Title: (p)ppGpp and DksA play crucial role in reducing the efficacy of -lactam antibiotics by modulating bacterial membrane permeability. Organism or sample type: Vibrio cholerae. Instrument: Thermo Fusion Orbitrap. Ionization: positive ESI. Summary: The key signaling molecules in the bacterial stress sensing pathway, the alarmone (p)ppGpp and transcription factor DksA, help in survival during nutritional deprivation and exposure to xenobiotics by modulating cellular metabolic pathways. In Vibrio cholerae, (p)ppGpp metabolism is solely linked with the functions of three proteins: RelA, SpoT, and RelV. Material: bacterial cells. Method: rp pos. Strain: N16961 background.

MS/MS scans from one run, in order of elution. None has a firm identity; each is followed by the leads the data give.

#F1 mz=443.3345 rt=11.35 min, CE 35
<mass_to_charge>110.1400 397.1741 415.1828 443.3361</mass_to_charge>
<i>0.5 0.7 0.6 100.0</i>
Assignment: The ion is C23H48NaO6+. This ion alone may not settle the call.

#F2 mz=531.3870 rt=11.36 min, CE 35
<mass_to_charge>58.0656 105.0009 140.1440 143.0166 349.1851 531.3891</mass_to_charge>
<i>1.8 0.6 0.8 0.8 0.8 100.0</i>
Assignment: The ion is C27H56NaO8+. This ion alone may not settle the call.

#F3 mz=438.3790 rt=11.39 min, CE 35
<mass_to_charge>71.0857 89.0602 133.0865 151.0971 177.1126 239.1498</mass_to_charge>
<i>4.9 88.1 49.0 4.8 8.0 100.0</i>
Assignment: C23H52NO6+; most likely C23H48O6 as [M+NH4]+. No structure assigned. Class: Organooxygen compounds. Confidence 0.88.
Annotated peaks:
m/z 239.1498 C10H23O6+
m/z 151.0971 C6H15O4+
m/z 71.0857 C5H11+
Structure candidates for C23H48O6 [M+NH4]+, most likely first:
2-[2-[2-[2-(2-tridecoxyethoxy)ethoxy]ethoxy]ethoxy]ethanol, CCCCCCCCCCCCCOCCOCCOCCOCCOCCO: 0.20
CCCCCCCCCCCC(C)OCCOCCOCCOCCOCCO (in silico): 0.11
other: 0.69
